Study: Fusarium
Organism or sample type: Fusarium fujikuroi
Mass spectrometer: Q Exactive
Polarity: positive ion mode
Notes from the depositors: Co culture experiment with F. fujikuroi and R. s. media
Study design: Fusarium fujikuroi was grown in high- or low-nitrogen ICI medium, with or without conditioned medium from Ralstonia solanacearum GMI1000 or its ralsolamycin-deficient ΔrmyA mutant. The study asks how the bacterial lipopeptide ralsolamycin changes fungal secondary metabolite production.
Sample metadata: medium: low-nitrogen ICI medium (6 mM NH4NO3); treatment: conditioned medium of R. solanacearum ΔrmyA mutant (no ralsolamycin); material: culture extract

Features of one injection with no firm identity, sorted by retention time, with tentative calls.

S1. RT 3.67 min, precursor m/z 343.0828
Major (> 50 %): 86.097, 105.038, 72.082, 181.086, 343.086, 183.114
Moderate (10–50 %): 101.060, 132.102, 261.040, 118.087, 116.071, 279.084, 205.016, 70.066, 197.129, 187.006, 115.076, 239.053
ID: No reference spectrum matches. No formula scored well. Low-mass fragments fit 132.102 C6H14NO2+, 118.087 C5H12NO2+, 116.071 C5H10NO2+, 115.076 C6H11O2+, 101.060 C5H9O2+, 86.097 C5H12N+.

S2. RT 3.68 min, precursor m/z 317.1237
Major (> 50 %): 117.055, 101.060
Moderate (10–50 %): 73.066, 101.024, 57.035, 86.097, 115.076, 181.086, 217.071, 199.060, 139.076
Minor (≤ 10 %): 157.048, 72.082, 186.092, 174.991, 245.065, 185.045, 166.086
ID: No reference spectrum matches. No formula scored well. Low-mass fragments fit 117.055 C5H9O3+, 115.076 C6H11O2+, 101.060 C5H9O2+, 101.024 C4H5O3+, 86.097 C5H12N+, 73.066 C4H9O+.

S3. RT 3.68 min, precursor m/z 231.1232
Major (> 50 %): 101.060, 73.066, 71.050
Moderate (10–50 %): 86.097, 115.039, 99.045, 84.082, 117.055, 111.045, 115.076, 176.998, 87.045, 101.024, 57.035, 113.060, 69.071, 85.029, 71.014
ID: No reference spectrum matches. No formula scored well. Precursor loses C6H10O5 to 69.071. Low-mass fragments fit 117.055 C5H9O3+, 115.039 C5H7O3+, 111.045 C6H7O2+, 101.060 C5H9O2+, 99.045 C5H7O2+, 86.097 C5H12N+, 84.082 C5H10N+, 73.066 C4H9O+.

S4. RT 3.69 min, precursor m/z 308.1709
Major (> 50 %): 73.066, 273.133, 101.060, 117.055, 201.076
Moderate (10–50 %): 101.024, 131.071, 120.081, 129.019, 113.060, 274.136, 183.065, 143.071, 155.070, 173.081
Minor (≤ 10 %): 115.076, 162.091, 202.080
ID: Tentative composition C13H26NO7+. Estimated probability 0.65.

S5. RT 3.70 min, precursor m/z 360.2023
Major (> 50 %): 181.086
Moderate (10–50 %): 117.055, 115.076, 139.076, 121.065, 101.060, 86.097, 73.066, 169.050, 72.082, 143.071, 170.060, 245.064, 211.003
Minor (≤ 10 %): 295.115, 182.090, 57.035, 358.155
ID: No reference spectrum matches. Candidate ion formulas, none certain: C17H30NO7+ (70% of fragment height). Under C17H30NO7+: main product ions: 181.086 C10H13O3+, 139.076 C8H11O2+, 117.055 C5H9O3+, 115.076 C6H11O2+.

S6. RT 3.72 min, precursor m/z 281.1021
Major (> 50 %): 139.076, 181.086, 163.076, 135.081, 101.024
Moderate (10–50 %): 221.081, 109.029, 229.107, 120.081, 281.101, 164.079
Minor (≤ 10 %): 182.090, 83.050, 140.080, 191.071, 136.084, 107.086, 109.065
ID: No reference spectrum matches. Candidate ion formulas, none certain: C14H17O6+ (80% of fragment height). The first would be C14H16O6 as [M+H]+. Under C14H17O6+: fragments: 221.081 C12H13O4+, 181.086 C10H13O3+, 163.076 C10H11O2+, 139.076 C8H11O2+, 135.081 C9H11O+, 101.024 C4H5O3+. Precursor loses C2H4O2 to 221.081.

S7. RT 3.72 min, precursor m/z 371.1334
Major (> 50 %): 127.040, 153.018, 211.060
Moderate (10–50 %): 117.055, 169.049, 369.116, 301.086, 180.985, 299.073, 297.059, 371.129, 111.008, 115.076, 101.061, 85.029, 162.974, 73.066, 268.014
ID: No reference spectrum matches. No formula scored well. Low-mass fragments fit 127.040 C6H7O3+, 117.055 C5H9O3+, 115.076 C6H11O2+, 111.008 C5H3O3+, 101.061 C5H9O2+, 85.029 C4H5O2+, 73.066 C4H9O+.

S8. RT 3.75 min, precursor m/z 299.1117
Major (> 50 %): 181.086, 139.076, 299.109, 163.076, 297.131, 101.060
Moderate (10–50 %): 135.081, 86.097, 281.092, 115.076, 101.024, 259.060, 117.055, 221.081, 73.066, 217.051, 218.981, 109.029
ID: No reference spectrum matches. No formula scored well. Low-mass fragments fit 135.081 C9H11O+, 117.055 C5H9O3+, 115.076 C6H11O2+, 109.029 C6H5O2+, 101.060 C5H9O2+, 101.024 C4H5O3+, 86.097 C5H12N+, 73.066 C4H9O+.
